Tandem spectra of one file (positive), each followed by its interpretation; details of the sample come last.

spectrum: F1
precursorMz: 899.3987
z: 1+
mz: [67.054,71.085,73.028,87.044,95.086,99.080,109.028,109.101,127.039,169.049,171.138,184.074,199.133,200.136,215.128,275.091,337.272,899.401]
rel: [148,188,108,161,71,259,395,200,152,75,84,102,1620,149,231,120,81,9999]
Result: Ion formula probably C42H68KO18+. Another ion of the same compound would help confirm this. Eluted at 8.7 min.
Assigned peaks: 67.054: C5H7+; 71.085: C5H11+; 73.028: C3H5O2+; 87.044: C4H7O2+; 95.086: C7H11+; 99.080: C6H11O+; 109.028: C6H5O2+; 109.101: C8H13+; 127.039: C6H7O3+; 169.049: C8H9O4+; 171.138: C10H19O2+; 199.133: C11H19O3+; 215.128: C11H19O4+; 275.091: C15H15O5+; 337.272: C21H37O3+; 899.401: precursor

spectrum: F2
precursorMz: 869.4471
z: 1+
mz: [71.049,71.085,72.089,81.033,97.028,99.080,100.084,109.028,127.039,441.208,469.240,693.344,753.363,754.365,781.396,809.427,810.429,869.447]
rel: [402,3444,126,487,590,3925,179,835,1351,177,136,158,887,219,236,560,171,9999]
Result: Ion formula probably C42H70NaO17+. Eluted at 8.7 min.
Assigned peaks: 71.049: C4H7O+; 71.085: C5H11+; 81.033: C5H5O+; 97.028: C5H5O2+; 99.080: C6H11O+; 109.028: C6H5O2+; 127.039: C6H7O3+; 441.208: C20H34NaO9+; 693.344: C34H54NaO13+; 753.363: C36H58NaO15+; 781.396: C38H62NaO15+ (loss of C4H8O2); 809.427: C40H66NaO15+ (loss of C2H4O2); 869.447: precursor

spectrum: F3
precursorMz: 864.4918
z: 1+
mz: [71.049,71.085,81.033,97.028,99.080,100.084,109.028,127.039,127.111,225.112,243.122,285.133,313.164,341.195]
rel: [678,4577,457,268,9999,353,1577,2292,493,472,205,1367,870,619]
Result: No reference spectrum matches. Formula: undetermined. Fragments with one fitting formula: 127.039 C6H7O3+, 109.028 C6H5O2+, 99.080 C6H11O+, 71.085 C5H11+, 71.049 C4H7O+. Eluted at 8.7 min.

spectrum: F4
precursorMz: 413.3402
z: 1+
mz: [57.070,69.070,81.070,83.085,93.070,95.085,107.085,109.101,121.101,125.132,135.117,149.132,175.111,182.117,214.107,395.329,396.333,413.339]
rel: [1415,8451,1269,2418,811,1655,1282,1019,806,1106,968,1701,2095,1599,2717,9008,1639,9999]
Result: Ion C28H45O2+, likely [M+H]+ of C28H44O2; structure open. Eluted at 8.7 min.
Candidates for C28H44O2 [M+H]+, with the chance of each: 1alpha-hydroxyvitamin D2, C=C1C(=CC=C2CCCC3(C)C2CCC3C(C)C=CC(C)C(C)C)CC(O)CC1O 0.21; CC(C)C(C)C=CC(C)C1CCC2C3CC(O)C4=CC(=O)CCC4(C)C3CCC12C 0.06; 5,6-Epoxyergosterol, CC(C)C(C)C=CC(C)C1CCC2C3=CC4OC45CC(O)CCC5(C)C3CCC21C 0.03; CC(C)C(C)C=CC(C)C1CCC2C3=CC(=O)C4(O)CCCCC4(C)C3CCC21C (in silico) 0.03; other 0.67
Assigned peaks: 57.070: C4H9+; 69.070: C5H9+; 81.070: C6H9+; 83.085: C6H11+; 93.070: C7H9+; 95.085: C7H11+; 107.085: C8H11+; 109.101: C8H13+; 121.101: C9H13+; 125.132: C9H17+; 135.117: C10H15+; 149.132: C11H17+; 175.111: C12H15O+; 395.329: C28H43O+ (loss of H2O); 413.339: precursor

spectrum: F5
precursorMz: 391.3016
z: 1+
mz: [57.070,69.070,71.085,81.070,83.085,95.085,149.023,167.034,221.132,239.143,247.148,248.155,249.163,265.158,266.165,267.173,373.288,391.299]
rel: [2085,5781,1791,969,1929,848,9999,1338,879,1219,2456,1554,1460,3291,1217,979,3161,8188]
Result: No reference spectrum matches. Formula: undetermined. Fragments with one fitting formula: 95.085 C7H11+, 83.085 C6H11+, 81.070 C6H9+, 71.085 C5H11+, 69.070 C5H9+, 57.070 C4H9+. Eluted at 8.7 min.

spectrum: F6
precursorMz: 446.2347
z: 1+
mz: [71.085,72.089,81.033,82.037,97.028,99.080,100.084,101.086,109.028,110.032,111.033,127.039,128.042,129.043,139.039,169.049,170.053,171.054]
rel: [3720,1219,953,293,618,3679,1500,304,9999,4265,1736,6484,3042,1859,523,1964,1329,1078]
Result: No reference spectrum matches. Formula: undetermined. Fragments with one fitting formula: 169.049 C8H9O4+, 139.039 C7H7O3+, 127.039 C6H7O3+, 109.028 C6H5O2+, 99.080 C6H11O+, 97.028 C5H5O2+, 81.033 C5H5O+, 71.085 C5H11+. Eluted at 8.6 min.

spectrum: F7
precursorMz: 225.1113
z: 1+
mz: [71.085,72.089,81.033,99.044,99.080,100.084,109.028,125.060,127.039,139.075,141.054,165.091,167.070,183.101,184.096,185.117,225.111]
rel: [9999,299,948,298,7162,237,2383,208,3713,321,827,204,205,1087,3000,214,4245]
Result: Ion C12H17O4+, likely [M+H]+ of C12H16O4; structure open. Eluted at 8.6 min.
Assigned peaks: 71.085: C5H11+; 81.033: C5H5O+; 99.080: C6H11O+; 109.028: C6H5O2+; 127.039: C6H7O3+ (loss of C6H10O); 141.054: C7H9O3+ (loss of C5H8O); 183.101: C10H15O3+ (loss of C2H2O); 225.111: precursor

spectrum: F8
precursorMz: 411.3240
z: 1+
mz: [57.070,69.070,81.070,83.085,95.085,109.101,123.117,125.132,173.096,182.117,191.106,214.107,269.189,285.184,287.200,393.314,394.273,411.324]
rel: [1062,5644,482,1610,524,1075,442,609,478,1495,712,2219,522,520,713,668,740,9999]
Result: Ion C28H43O2+, likely [M+H]+ of C28H42O2; structure open. A better scan would help confirm this. Eluted at 8.7 min.
Candidates, with the chance of each: CC(C)C(C)C=CC(C)C1CCC2C3=C(CCC21C)C1(C)CCC(O)CC1=CC3=O as [M+H]+ 0.29; Ergosterol peroxide, CC(C)C(C)C=CC(C)C1CCC2C1(C)CCC1C23C=CC2(CC(O)CCC12C)OO3 as [M+H-H2O]+ 0.04; other 0.67
Assigned peaks: 57.070: C4H9+; 69.070: C5H9+; 81.070: C6H9+; 83.085: C6H11+; 95.085: C7H11+; 109.101: C8H13+; 123.117: C9H15+; 125.132: C9H17+; 173.096: C12H13O+; 191.106: C12H15O2+; 269.189: C19H25O+; 285.184: C19H25O2+; 287.200: C19H27O2+; 393.314: C28H41O+ (loss of H2O); 411.324: precursor

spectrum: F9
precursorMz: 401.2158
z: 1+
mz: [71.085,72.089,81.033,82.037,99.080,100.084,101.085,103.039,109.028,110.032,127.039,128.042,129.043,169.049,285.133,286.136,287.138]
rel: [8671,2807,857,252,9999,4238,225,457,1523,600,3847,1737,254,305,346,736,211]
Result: Ion formula probably C20H33O8+. Eluted at 8.7 min.
Assigned peaks: 71.085: C5H11+; 81.033: C5H5O+; 99.080: C6H11O+; 103.039: C4H7O3+; 109.028: C6H5O2+; 127.039: C6H7O3+

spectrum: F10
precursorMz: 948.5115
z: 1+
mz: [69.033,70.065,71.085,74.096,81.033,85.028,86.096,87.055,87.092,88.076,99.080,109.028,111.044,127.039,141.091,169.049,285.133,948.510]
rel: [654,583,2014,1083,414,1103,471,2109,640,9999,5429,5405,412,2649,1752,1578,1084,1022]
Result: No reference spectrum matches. Formula: undetermined. Fragments with one fitting formula: 169.049 C8H9O4+, 141.091 C8H13O2+, 127.039 C6H7O3+, 109.028 C6H5O2+, 99.080 C6H11O+, 88.076 C4H10NO+, 87.092 C4H11N2+, 87.055 C3H7N2O+, 85.028 C4H5O2+, 74.096 C4H12N+, 71.085 C5H11+, 70.065 C4H8N+, 69.033 C4H5O+. Eluted at 8.6 min.

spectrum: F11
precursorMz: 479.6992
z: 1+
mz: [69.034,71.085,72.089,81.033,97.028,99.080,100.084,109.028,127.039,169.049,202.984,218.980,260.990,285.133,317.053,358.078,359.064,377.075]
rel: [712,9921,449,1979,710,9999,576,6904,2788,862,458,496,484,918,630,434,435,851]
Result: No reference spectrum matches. Formula: undetermined. Fragments with one fitting formula: 169.049 C8H9O4+, 127.039 C6H7O3+, 109.028 C6H5O2+, 99.080 C6H11O+, 97.028 C5H5O2+, 81.033 C5H5O+, 71.085 C5H11+, 69.034 C4H5O+. Eluted at 8.6 min.

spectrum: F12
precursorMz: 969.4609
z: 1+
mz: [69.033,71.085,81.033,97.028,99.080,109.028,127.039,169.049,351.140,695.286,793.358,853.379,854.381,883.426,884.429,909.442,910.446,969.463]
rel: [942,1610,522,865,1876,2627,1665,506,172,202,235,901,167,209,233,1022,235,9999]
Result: Ion formula probably C46H74NaO20+. Eluted at 8.7 min.
Assigned peaks: 69.033: C4H5O+; 71.085: C5H11+; 81.033: C5H5O+; 97.028: C5H5O2+; 99.080: C6H11O+; 109.028: C6H5O2+; 127.039: C6H7O3+; 169.049: C8H9O4+; 351.140: C16H24NaO7+; 695.286: C32H48NaO15+; 793.358: C38H58NaO16+; 853.379: C40H62NaO18+; 883.426: C42H68NaO18+ (loss of C4H6O2); 909.442: C44H70NaO18+ (loss of C2H4O2); 969.463: precursor

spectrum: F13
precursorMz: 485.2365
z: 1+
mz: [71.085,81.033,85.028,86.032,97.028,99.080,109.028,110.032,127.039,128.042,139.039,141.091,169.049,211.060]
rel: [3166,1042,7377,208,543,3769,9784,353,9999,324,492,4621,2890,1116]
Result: Ion formula probably C24H37O10+. Eluted at 8.6 min.
Assigned peaks: 71.085: C5H11+; 81.033: C5H5O+; 85.028: C4H5O2+; 97.028: C5H5O2+; 99.080: C6H11O+; 109.028: C6H5O2+; 127.039: C6H7O3+; 139.039: C7H7O3+; 141.091: C8H13O2+; 169.049: C8H9O4+; 211.060: C10H11O5+

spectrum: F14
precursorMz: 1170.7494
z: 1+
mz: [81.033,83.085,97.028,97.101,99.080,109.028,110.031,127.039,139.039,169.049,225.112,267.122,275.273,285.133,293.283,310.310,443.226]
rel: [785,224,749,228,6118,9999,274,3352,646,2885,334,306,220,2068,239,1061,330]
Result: Ion formula probably C62H108NO19+. Eluted at 8.6 min.
Assigned peaks: 81.033: C5H5O+; 97.028: C5H5O2+; 99.080: C6H11O+; 109.028: C6H5O2+; 127.039: C6H7O3+; 139.039: C7H7O3+; 169.049: C8H9O4+; 285.133: C14H21O6+; 310.310: C20H40NO+

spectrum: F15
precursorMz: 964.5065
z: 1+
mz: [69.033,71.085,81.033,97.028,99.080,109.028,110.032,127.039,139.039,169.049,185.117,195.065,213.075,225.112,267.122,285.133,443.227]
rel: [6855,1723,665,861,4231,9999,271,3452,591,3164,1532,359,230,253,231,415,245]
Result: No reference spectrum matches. Formula: undetermined. Fragments with one fitting formula: 169.049 C8H9O4+, 139.039 C7H7O3+, 127.039 C6H7O3+, 109.028 C6H5O2+, 99.080 C6H11O+, 97.028 C5H5O2+, 81.033 C5H5O+, 71.085 C5H11+, 69.033 C4H5O+. Eluted at 8.7 min.

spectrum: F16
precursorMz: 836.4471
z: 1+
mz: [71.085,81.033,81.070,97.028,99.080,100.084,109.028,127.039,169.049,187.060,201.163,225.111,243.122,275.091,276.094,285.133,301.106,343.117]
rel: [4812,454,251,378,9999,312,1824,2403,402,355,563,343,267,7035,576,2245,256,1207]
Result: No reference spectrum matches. Formula: undetermined. Fragments with one fitting formula: 127.039 C6H7O3+, 109.028 C6H5O2+, 99.080 C6H11O+, 71.085 C5H11+. Eluted at 8.7 min.

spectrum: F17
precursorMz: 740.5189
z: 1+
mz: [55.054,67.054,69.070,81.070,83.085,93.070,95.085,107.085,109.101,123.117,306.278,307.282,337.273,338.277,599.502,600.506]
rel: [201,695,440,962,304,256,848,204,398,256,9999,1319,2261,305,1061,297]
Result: Tentatively LNAPE 18:2/N-18:2, CCCCCC=CCC=CCCCCCCCC(=O)NCCOP(=O)(O)OCC(O)COC(=O)CCCCCCCC=CCC=CCCCCC or a related isomer (C41H74NO8P, [M+H]+). Likely class: Glycerophospholipids. Eluted at 8.6 min.
Candidates for C41H74NO8P [M+H]+, with the chance of each: LNAPE 18:2/N-18:2, CCCCCC=CCC=CCCCCCCCC(=O)NCCOP(=O)(O)OCC(O)COC(=O)CCCCCCCC=CCC=CCCCCC 0.63; other 0.37
Assigned peaks: 67.054: C5H7+; 69.070: C5H9+; 81.070: C6H9+; 95.085: C7H11+; 306.278: C20H36NO+; 337.273: C21H37O3+; 599.502: C39H67O4+

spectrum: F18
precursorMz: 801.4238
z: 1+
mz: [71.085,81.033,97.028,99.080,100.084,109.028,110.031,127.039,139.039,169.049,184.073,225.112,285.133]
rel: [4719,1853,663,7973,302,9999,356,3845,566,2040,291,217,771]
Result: Ion formula probably C40H65O16+. Eluted at 8.6 min.
Assigned peaks: 71.085: C5H11+; 81.033: C5H5O+; 97.028: C5H5O2+; 99.080: C6H11O+; 109.028: C6H5O2+; 127.039: C6H7O3+; 139.039: C7H7O3+; 169.049: C8H9O4+; 285.133: C14H21O6+

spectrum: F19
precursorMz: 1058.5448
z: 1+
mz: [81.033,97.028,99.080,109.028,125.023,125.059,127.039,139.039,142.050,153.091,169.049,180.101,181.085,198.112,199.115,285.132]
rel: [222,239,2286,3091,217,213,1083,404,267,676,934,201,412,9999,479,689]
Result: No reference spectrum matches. Formula: undetermined. Fragments with one fitting formula: 127.039 C6H7O3+, 109.028 C6H5O2+, 99.080 C6H11O+. Eluted at 8.6 min.

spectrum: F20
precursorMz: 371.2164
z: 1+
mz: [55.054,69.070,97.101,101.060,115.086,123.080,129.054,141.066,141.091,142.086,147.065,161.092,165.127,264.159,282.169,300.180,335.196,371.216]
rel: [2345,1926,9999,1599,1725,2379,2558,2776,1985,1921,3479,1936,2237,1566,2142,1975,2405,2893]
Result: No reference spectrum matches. Formula candidates: C18H31N2O6+ (100% of fragment height). If right, neutral C18H30N2O6, [M+H]+. Assuming C18H31N2O6+: fragment formulas: 335.196 C18H27N2O4+, 300.180 C15H26NO5+, 282.169 C15H24NO4+, 264.159 C15H22NO3+, 165.127 C11H17O+, 161.092 C6H13N2O3+, 147.065 C6H11O4+, 142.086 C7H12NO2+, 141.091 C8H13O2+, 141.066 C6H9N2O2+, 129.054 C6H9O3+, 123.080 C8H11O+, 115.086 C5H11N2O+, 101.060 C5H9O2+, 97.101 C7H13+, 69.070 C5H9+, 55.054 C4H7+. Neutral losses: 2 H2O to 335.196. Eluted at 8.7 min.

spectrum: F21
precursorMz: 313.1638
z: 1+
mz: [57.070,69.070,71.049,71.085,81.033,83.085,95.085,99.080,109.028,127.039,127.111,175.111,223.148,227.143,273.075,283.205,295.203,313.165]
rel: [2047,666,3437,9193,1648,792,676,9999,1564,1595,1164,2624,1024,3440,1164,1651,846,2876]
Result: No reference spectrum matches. Formula candidates: C16H25O6+ (81% of fragment height). If right, neutral C16H24O6, [M+H]+. Assuming C16H25O6+: fragments: 175.111 C12H15O+, 127.111 C8H15O+, 127.039 C6H7O3+, 109.028 C6H5O2+, 99.080 C6H11O+, 95.085 C7H11+, 83.085 C6H11+, 81.033 C5H5O+, 71.085 C5H11+, 71.049 C4H7O+, 69.070 C5H9+, 57.070 C4H9+. Eluted at 8.7 min.

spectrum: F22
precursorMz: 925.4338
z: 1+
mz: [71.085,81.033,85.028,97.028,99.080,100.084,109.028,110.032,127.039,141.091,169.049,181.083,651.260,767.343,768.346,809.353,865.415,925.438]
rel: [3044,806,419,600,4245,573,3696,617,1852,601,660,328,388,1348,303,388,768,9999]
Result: Ion formula probably C44H70NaO19+. Eluted at 8.6 min.
Assigned peaks: 71.085: C5H11+; 81.033: C5H5O+; 85.028: C4H5O2+; 97.028: C5H5O2+; 99.080: C6H11O+; 109.028: C6H5O2+; 127.039: C6H7O3+; 141.091: C8H13O2+; 169.049: C8H9O4+; 181.083: C8H14NaO3+; 651.260: C30H44NaO14+; 767.343: C36H56NaO16+; 809.353: C38H58NaO17+; 865.415: C42H66NaO17+ (loss of C2H4O2); 925.438: precursor

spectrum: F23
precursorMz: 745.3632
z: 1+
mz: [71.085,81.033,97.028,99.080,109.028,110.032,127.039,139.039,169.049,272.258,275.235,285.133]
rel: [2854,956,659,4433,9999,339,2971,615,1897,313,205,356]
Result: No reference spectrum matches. Formula candidates: C37H53N4O12+ (98% of fragment height). Fragments with one fitting formula: 169.049 C8H9O4+, 139.039 C7H7O3+, 127.039 C6H7O3+, 109.028 C6H5O2+, 99.080 C6H11O+, 97.028 C5H5O2+, 81.033 C5H5O+, 71.085 C5H11+. Eluted at 8.6 min.

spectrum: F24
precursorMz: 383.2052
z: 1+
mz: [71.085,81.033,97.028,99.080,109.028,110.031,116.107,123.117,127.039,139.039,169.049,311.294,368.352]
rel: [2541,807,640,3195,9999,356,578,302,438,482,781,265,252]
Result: Ion formula probably C20H31O7+. Another ion of the same compound would help confirm this. Eluted at 8.6 min.
Assigned peaks: 71.085: C5H11+; 81.033: C5H5O+; 97.028: C5H5O2+; 99.080: C6H11O+; 109.028: C6H5O2+; 127.039: C6H7O3+; 139.039: C7H7O3+; 169.049: C8H9O4+

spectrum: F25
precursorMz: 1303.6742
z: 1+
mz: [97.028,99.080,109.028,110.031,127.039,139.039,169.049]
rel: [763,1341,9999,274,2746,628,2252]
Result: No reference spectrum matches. Formula: undetermined. Fragments with one fitting formula: 169.049 C8H9O4+, 139.039 C7H7O3+, 127.039 C6H7O3+, 109.028 C6H5O2+, 99.080 C6H11O+, 97.028 C5H5O2+. Eluted at 8.6 min.

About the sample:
Sample origin: Alternaria
Acquired on: Q Exactive
Preparation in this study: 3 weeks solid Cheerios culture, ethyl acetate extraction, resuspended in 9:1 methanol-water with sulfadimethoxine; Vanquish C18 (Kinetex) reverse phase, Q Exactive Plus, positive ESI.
Material: fungal culture extract
Time: 3 weeks
Method: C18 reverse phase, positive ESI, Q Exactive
Extract: ethyl acetate
Dataset: Chemical and Genetic Fungal Diversity
MassIVE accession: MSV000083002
